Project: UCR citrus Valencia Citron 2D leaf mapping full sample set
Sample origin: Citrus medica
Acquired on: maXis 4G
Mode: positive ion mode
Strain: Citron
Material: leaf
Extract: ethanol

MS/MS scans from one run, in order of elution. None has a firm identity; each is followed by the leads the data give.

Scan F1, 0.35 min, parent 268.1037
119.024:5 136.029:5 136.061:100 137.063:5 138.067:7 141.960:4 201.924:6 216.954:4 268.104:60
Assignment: Likely Adenosine, Nc1ncnc2c1ncn2C1OC(CO)C(O)C1O (C10H13N5O4, [M+H]+). (p = 0.75).
Possible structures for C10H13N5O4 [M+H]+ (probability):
  75% Adenosine, Nc1ncnc2c1ncn2C1OC(CO)C(O)C1O
  25% none of these

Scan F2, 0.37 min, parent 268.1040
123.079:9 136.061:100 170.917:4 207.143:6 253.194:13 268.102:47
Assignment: C10H14N5O4+; most likely C10H13N5O4 as [M+H]+. No structure assigned. (p = 0.72).
Fragment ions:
  268.102 = C10H14N5O4+ precursor
  136.061 = C5H6N5+
Possible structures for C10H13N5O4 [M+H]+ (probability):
  13% 2-(6-aminopurin-9-yl)-5-methoxyoxolane-3,4-diol, COC1OC(n2cnc3c(N)ncnc32)C(O)C1O
  5% Adenosine, Nc1ncnc2c1ncn2C1OC(CO)C(O)C1O
  4% 2-(hydroxymethyl)-5-(2-imino-1H-purin-9-yl)oxolane-3,4-diol, N=c1nc2c(c[nH]1)ncn2C1OC(CO)C(O)C1O
  78% none of these

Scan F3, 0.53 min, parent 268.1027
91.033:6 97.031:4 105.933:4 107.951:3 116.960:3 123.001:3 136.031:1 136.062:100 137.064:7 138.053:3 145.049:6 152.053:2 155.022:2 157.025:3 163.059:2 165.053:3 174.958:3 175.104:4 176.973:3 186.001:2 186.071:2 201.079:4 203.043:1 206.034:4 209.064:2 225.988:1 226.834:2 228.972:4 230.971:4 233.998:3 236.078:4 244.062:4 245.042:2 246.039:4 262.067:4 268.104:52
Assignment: Tentative composition C10H14N5O4+. (p = 0.66).
Fragment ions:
  268.104 = C10H14N5O4+ precursor
  136.062 = C5H6N5+
Possible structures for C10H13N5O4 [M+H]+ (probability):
  26% Adenosine, Nc1ncnc2c1ncn2C1OC(CO)C(O)C1O
  74% none of these

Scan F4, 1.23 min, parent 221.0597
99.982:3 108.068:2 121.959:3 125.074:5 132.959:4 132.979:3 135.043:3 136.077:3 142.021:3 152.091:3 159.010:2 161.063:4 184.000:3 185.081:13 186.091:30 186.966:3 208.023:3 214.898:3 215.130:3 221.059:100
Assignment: The ion is C10H10ClN4+. This scan alone may not settle the call.

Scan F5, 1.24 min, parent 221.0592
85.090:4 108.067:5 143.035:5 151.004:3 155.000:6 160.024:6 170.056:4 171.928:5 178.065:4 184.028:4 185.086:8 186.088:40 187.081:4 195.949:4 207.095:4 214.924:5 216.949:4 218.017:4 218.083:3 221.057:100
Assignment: C10H10ClN4+; most likely C10H9ClN4 as [M+H]+. No structure assigned. This scan alone may not settle the call. (p = 0.92).
Fragment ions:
  221.057 = C10H10ClN4+ precursor
  151.004 = C7H4ClN2+
Possible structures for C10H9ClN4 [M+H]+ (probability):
  19% 4-N-(5-chloropyrimidin-2-yl)benzene-1,4-diamine, Nc1ccc(Nc2ncc(Cl)cn2)cc1
  8% Nc1ccc(Nc2nccc(Cl)n2)cc1 (in silico)
  3% 4-N-(6-chloropyridazin-3-yl)benzene-1,4-diamine, Nc1ccc(Nc2ccc(Cl)nn2)cc1
  70% none of these

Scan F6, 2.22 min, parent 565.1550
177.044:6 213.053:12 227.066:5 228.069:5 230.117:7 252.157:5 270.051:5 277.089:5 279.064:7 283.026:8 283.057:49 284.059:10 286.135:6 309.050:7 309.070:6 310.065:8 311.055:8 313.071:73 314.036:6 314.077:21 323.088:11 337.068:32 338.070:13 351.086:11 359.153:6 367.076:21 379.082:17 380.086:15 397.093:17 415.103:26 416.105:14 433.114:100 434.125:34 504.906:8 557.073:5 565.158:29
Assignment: [M+H]+ of C26H28O14; a weak lead is O=c1cc(-c2ccc(O)cc2)oc2c(C3OC(CO)C(O)C(O)C3OC3OC(CO)C(O)C3O)c(O)cc(O)c12 or something close to it. Class: Flavonoids. (p = 0.52).
Fragment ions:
  565.158 = C26H29O14+ precursor
  433.114 = C21H21O10+
  415.103 = C21H19O9+
  397.093 = C21H17O8+
  351.086 = C20H15O6+
  337.068 = C19H13O6+
  323.088 = C19H15O5+
  313.071 = C17H13O6+
  311.055 = C17H11O6+
  279.064 = C17H11O4+
  277.089 = C11H17O8+
  213.053 = C13H9O3+
Possible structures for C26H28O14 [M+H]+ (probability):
  10% Isovitexin 2''-O-arabinoside, O=c1cc(-c2ccc(O)cc2)oc2cc(O)c(C3OC(CO)C(O)C(O)C3OC3OCC(O)C(O)C3O)c(O)c12
  6% O=c1cc(-c2ccc(O)cc2)oc2c(C3OC(CO)C(O)C(O)C3OC3OCC(O)C(O)C3O)c(O)cc(O)c12
  4% O=c1cc(-c2ccc(O)cc2)oc2c(C3OC(CO)C(O)C(O)C3OC3OC(CO)C(O)C3O)c(O)cc(O)c12
  80% none of these

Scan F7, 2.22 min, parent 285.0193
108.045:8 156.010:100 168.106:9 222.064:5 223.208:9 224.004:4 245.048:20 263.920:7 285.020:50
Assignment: Tentatively Sulfaclozine, Nc1ccc(S(=O)(=O)Nc2cncc(Cl)n2)cc1 (C10H9ClN4O2S, [M+H]+). Class: Benzene and substituted derivatives. This scan alone may not settle the call. (p = 0.52).
Fragment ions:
  285.020 = C10H10ClN4O2S+ precursor
  108.045 = C6H6NO+
Possible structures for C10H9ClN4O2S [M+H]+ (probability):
  52% Sulfaclozine, Nc1ccc(S(=O)(=O)Nc2cncc(Cl)n2)cc1
  31% Sulfachloropyridazine, Nc1ccc(S(=O)(=O)Nc2ccc(Cl)nn2)cc1
  4% sulfachlorpyrazine, Nc1ccc(S(=O)(=O)Nc2cnc(Cl)cn2)cc1
  13% none of these

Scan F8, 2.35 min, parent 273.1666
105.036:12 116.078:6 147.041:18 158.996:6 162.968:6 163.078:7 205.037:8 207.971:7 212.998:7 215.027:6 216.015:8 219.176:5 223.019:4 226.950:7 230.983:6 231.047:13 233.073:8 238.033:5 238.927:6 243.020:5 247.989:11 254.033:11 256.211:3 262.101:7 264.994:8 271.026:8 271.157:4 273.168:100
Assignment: The ion is C12H26NaO5+. This ion alone may not settle the call.
